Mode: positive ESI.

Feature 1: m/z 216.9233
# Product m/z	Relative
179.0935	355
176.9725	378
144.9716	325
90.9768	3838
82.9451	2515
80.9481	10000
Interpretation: Reads as salt cluster ion (C2O2ClF3Na3+). Eluted at 5.3 min.

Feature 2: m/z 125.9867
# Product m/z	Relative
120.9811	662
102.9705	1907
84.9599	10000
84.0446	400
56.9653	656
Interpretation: Reads as calcium adduct ion (CaC3H4NO2+). Eluted at 5.3 min.

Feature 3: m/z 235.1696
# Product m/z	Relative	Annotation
235.1695	10000	C15H23O2+ (precursor)
180.1105	305
179.1071	1973	C11H15O2+ (*c1cc(C=O)cc(C(C)(C)C)c1O)
172.9780	375
171.8956	244
98.9189	305
91.8898	326
90.9769	269
63.0665	215
57.0704	1342	C4H9+ (*C(C)(C)C)
56.9172	210
Interpretation: [M+H]+ of C15H22O2, probably 3,5-Ditert-butyl-4-hydroxybenzaldehyde, CC(C)(C)c1cc(C=O)cc(C(C)(C)C)c1O. Eluted at 5.4 min.
Chance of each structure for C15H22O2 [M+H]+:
  3,5-Ditert-butyl-4-hydroxybenzaldehyde, CC(C)(C)c1cc(C=O)cc(C(C)(C)C)c1O: 0.84
  3,5-Di-tert-butylsalicylaldehyde, CC(C)(C)c1cc(C=O)c(O)c(C(C)(C)C)c1: 0.08
  other: 0.08

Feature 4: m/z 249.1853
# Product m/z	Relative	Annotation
249.1851	10000	C16H25O2+ (precursor)
196.2028	274
194.1261	826
193.1230	5181	C12H17O2+ (*c1cc(C(C)=O)cc(C(C)(C)C)c1O)
167.0261	242
165.1161	234
137.0601	359	C8H9O2+ (loss of C8H16)
90.9767	436
76.9567	215
57.0704	1555	C4H9+ (*C(C)(C)C)
50.9910	189
Interpretation: [M+H]+ of C16H24O2, probably 3',5'-Bis(tert-butyl)-4'-hydroxyacetophenone, CC(=O)c1cc(C(C)(C)C)c(O)c(C(C)(C)C)c1. Eluted at 5.4 min.
Chance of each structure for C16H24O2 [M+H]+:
  3',5'-Bis(tert-butyl)-4'-hydroxyacetophenone, CC(=O)c1cc(C(C)(C)C)c(O)c(C(C)(C)C)c1: 0.74
  1-(3,5-ditert-butyl-2-hydroxyphenyl)ethanone, CC(=O)c1cc(C(C)(C)C)cc(C(C)(C)C)c1O: 0.03
  7-tert-butyl-2,2,8-trimethyl-3,4-dihydrochromen-6-ol, Cc1c2c(cc(O)c1C(C)(C)C)CCC(C)(C)O2: 0.03
  other: 0.20

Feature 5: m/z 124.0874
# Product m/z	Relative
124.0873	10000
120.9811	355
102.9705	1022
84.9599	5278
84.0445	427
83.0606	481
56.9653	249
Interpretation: Best ion formula, uncertain: C6H10N3+. The call may need more than this one scan. Eluted at 5.4 min.

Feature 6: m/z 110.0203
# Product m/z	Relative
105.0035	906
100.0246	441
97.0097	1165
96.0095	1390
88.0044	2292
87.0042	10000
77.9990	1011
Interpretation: Reads as magnesium adduct ion (MgC2H4N3O+). Eluted at 5.5 min.

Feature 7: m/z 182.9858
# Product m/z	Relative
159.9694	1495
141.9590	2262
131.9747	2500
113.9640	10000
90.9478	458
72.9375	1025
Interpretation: Likely inorganic or metal-containing ion. Eluted at 5.5 min.

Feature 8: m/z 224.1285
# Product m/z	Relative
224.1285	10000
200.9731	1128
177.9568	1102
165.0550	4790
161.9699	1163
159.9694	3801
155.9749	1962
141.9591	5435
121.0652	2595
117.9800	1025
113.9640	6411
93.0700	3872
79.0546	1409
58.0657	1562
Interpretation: Ion formula C12H18NO3+; adduct and structure open. Eluted at 5.5 min.

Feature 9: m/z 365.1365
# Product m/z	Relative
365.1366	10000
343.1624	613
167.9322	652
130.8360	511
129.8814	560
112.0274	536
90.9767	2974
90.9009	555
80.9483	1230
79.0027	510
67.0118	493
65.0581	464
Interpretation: Ion formula C20H22NaO5+; adduct and structure open. Another ion of the same compound would help confirm this. Eluted at 5.6 min.

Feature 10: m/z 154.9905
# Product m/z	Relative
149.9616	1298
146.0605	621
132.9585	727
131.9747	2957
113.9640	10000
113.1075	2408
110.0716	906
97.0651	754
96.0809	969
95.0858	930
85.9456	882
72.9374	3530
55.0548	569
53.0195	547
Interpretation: Likely inorganic or metal-containing ion. Eluted at 5.6 min.

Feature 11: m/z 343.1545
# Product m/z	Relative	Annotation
303.2407	683
302.9449	335
252.1961	347
164.0793	764
163.0755	10000	C10H11O2+ (loss of C10H12O3)
106.0370	510
105.0337	5132	C7H5O+
91.8913	346
91.8888	330
90.9769	437
80.9480	1306
Interpretation: [M+H]+ of C20H22O5; a weak lead is Di(propylene glycol) dibenzoate, CC(COCC(C)OC(=O)c1ccccc1)OC(=O)c1ccccc1 or something close to it. A better scan would help confirm this. Eluted at 5.6 min.
Chance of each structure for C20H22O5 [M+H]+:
  Di(propylene glycol) dibenzoate, CC(COCC(C)OC(=O)c1ccccc1)OC(=O)c1ccccc1: 0.39
  2-(2-benzoyloxypropoxy)propyl benzoate, CC(COC(=O)c1ccccc1)OCC(C)OC(=O)c1ccccc1: 0.20
  3-(3-benzoyloxypropoxy)propyl benzoate, O=C(OCCCOCCCOC(=O)c1ccccc1)c1ccccc1: 0.09
  other: 0.32

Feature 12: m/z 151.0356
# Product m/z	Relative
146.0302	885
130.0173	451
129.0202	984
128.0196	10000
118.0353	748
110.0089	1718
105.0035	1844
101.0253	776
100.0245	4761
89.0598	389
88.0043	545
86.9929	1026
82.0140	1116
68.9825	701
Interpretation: Reads as magnesium adduct ion (MgC5H7N2O2+). Eluted at 5.6 min.

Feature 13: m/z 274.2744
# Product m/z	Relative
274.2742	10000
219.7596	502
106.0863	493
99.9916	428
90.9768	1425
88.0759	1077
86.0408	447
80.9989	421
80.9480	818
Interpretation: Ion formula C16H36NO2+; adduct and structure open. Eluted at 5.6 min.

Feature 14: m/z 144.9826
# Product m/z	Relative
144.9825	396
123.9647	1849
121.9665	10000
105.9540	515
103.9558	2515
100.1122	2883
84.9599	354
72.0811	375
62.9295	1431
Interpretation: Likely inorganic or metal-containing ion. Eluted at 5.6 min.

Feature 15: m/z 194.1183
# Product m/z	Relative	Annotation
194.1183	10000	C11H16NO2+ (precursor)
172.9778	995
149.9619	784
149.0602	544	C9H9O2+ (loss of C2H7N)
136.0481	548
135.1174	2454	C10H15+ (loss of CHNO2)
135.0445	4739	C8H7O2+ (loss of C3H9N)
131.9515	641
130.0173	1078
126.9724	712
93.0701	521	C7H9+ (loss of C4H7NO2)
89.0599	1576
85.9457	486
58.0657	1395	C3H8N+ (loss of C8H8O2)
Interpretation: Best ion formula, uncertain: C11H16NO2+. Eluted at 5.7 min.
Chance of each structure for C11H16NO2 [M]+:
  (3-carboxyphenyl)methyl-trimethylazanium, C[N+](C)(C)Cc1cccc(C(=O)O)c1: 0.46
  (4-carboxyphenyl)methyl-trimethylazanium, C[N+](C)(C)Cc1ccc(C(=O)O)cc1: 0.05
  other: 0.49

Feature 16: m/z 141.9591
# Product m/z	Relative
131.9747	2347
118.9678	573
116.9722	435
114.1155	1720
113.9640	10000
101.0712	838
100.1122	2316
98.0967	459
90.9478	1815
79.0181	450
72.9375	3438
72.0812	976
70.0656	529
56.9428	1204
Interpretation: Likely inorganic or metal-containing ion. Eluted at 5.7 min.

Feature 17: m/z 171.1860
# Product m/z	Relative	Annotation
171.1859	965	C10H23N2+ (precursor)
149.9406	360
142.1469	2054
130.0615	352
128.1439	1057	C8H18N+ (loss of C2H5N)
113.1076	477	C6H13N2+ (loss of C4H10)
101.1156	568
100.1122	10000	C6H14N+ (loss of C4H9N)
89.0711	674
88.9527	439
86.0967	598	C5H12N+ (loss of C5H11N)
72.0812	1020	C4H10N+ (loss of C6H13N)
72.0447	427
Interpretation: Ion C10H23N2+, likely [M+H]+ of C10H22N2; structure open. Eluted at 5.7 min.
Chance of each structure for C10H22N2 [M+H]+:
  N,N,N',N'-tetraethylethene-1,2-diamine, CCN(C=CN(CC)CC)CC: 0.17
  other: 0.83

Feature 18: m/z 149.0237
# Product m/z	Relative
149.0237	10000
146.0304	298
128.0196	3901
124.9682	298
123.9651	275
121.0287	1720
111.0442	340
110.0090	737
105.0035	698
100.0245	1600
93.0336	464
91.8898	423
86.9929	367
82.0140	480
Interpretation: Ion formula C8H5O3+; adduct and structure open. A better scan would help confirm this. Eluted at 5.7 min.

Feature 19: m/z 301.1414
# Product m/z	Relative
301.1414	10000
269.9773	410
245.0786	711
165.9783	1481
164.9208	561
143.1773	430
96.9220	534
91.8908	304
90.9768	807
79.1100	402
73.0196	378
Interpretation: Best ion formula, uncertain: C16H22NaO4+. A better scan would help confirm this. Eluted at 5.7 min.

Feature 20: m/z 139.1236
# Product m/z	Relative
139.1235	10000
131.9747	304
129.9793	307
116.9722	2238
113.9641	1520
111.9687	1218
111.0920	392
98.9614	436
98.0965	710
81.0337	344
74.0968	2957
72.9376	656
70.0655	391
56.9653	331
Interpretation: Best ion formula, uncertain: C8H15N2+. The call may need more than this one scan. Eluted at 5.8 min.

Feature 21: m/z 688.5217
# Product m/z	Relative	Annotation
280.3390	499
221.1385	463	C10H21O5+
177.1126	1207	C8H17O4+
133.0863	5615	C6H13O3+
114.1508	396
109.8450	403
89.0599	10000	C4H9O2+
87.0443	867	C4H7O2+
85.9027	438
Interpretation: Ion C34H74NO12+, likely [M+NH4]+ of C34H70O12; structure open. Eluted at 5.8 min.
Chance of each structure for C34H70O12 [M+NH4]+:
  CCCCCCCCCCCCOCCOCCOCCOCCOCCOCCOCCOCCOCCOCCOCCO: 0.36
  CCCCCCCCCCC(C)OCCOCCOCCOCCOCCOCCOCCOCCOCCOCCOCCO (in silico): 0.04
  other: 0.60

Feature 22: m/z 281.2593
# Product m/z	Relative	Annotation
281.2591	6890	C17H33N2O+ (precursor)
259.0935	752
239.2564	1276
238.2533	10000	C16H32N+ (loss of HNCO)
225.1970	914	C13H25N2O+ (loss of C4H8)
225.1025	1724
182.1908	3777	C12H24N+ (loss of C5H9NO)
155.1186	1390	C8H15N2O+ (loss of C9H18)
97.1014	821	C7H13+ (loss of C10H20N2O)
95.0857	1017	C7H11+ (loss of C10H22N2O)
83.0857	1244	C6H11+ (loss of C11H22N2O)
82.9451	2228
80.9482	894
69.0703	1470	C5H9+
Interpretation: Ion C17H33N2O+, likely [M+H]+ of C17H32N2O; structure open. Eluted at 5.8 min.

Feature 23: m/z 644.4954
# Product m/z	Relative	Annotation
632.5811	382
622.1410	327
433.4314	313
228.0108	359
177.1125	1185	C8H17O4+
133.0864	5879	C6H13O3+
90.9768	444
89.0598	10000	C4H9O2+
87.0443	735	C4H7O2+
Interpretation: Ion C32H70NO11+, likely [M+NH4]+ of C32H66O11; structure open. Eluted at 5.8 min.
Chance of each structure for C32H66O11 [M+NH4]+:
  CCCCCCCCCCCCOCCOCCOCCOCCOCCOCCOCCOCCOCCOCCO: 0.37
  CC(C)CC(C)CC(CC(C)C)OCCOCCOCCOCCOCCOCCOCCOCCOCCOCCO: 0.06
  CCCCCCCCCCC(C)OCCOCCOCCOCCOCCOCCOCCOCCOCCOCCO (in silico): 0.04
  other: 0.53

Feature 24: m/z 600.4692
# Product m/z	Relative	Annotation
415.2542	1298	C18H39O10+ (loss of C12H27N)
177.1123	1625	C8H17O4+
134.0898	415
133.0863	6909	C6H13O3+
131.0706	341
90.0631	519
89.0598	10000	C4H9O2+
87.0441	469	C4H7O2+
Interpretation: Likely Polidocanol, CCCCCCCCCCCCOCCOCCOCCOCCOCCOCCOCCOCCOCCO or a close isomer (C30H62O10, [M+NH4]+). Eluted at 5.8 min.
Chance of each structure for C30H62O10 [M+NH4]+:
  Polidocanol, CCCCCCCCCCCCOCCOCCOCCOCCOCCOCCOCCOCCOCCO: 0.85
  other: 0.15

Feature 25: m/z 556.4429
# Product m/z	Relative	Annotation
371.2283	1711	C16H35O9+ (loss of C12H27N)
327.2013	300
177.1126	1322	C8H17O4+
134.0898	356
133.0864	6309	C6H13O3+
90.0631	510
89.0599	10000	C4H9O2+
87.0443	598	C4H7O2+
Interpretation: Likely Octaethylene glycol monododecyl ether, CCCCCCCCCCCCOCCOCCOCCOCCOCCOCCOCCOCCO or a close isomer (C28H58O9, [M+NH4]+). Eluted at 5.9 min.
Chance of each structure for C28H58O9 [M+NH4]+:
  Octaethylene glycol monododecyl ether, CCCCCCCCCCCCOCCOCCOCCOCCOCCOCCOCCOCCO: 0.73
  other: 0.27

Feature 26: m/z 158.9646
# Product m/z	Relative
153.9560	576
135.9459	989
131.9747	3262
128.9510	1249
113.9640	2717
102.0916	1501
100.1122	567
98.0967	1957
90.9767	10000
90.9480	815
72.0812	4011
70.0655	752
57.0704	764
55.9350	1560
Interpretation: Likely inorganic or metal-containing ion. Eluted at 5.9 min.

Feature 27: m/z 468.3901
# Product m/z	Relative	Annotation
284.1789	672
283.1754	5039	C12H27O7+ (loss of C12H27N)
195.1233	379
177.1125	1666
134.0897	327
133.0864	5791
90.0631	406
89.0598	10000
Interpretation: Ion C24H54NO7+, likely [M+NH4]+ of C24H50O7; structure open. Eluted at 5.9 min.
Chance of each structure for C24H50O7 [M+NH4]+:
  Hexaethylene glycol monododecyl ether, CCCCCCCCCCCCOCCOCCOCCOCCOCCOCCO: 0.38
  CCCCCCCCCCC(C)OCCOCCOCCOCCOCCOCCO (in silico): 0.05
  other: 0.57

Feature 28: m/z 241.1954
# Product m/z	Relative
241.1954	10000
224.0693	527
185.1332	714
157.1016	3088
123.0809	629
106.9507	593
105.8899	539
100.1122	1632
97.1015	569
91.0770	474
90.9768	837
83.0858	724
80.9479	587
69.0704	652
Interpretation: Precursor loses C4H8 to 185.1332. Fragments with one fitting formula: 157.1016 C12H13+, 97.1015 C7H13+, 83.0858 C6H11+, 69.0704 C5H9+. Formula: undetermined. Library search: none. Eluted at 5.9 min.

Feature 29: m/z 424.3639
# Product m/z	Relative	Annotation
240.1527	700
239.1491	6621	C10H23O6+ (loss of C12H27N)
195.1234	341
177.1124	848
151.0967	566	C6H15O4+
134.0896	432
133.0863	6328
90.9768	501
90.0632	424
89.0598	10000
Interpretation: Likely Laureth-5, CCCCCCCCCCCCOCCOCCOCCOCCOCCO or a close isomer (C22H46O6, [M+NH4]+). Likely class: Organooxygen compounds. Eluted at 5.9 min.
Chance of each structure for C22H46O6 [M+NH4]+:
  Laureth-5, CCCCCCCCCCCCOCCOCCOCCOCCOCCO: 0.49
  CCCCCCCCCCC(C)OCCOCCOCCOCCOCCO: 0.17
  CCCCCCCCCC(CC)OCCOCCOCCOCCOCCO: 0.09
  CCCCCCCC(CCCC)OCCOCCOCCOCCOCCO: 0.04
  other: 0.21

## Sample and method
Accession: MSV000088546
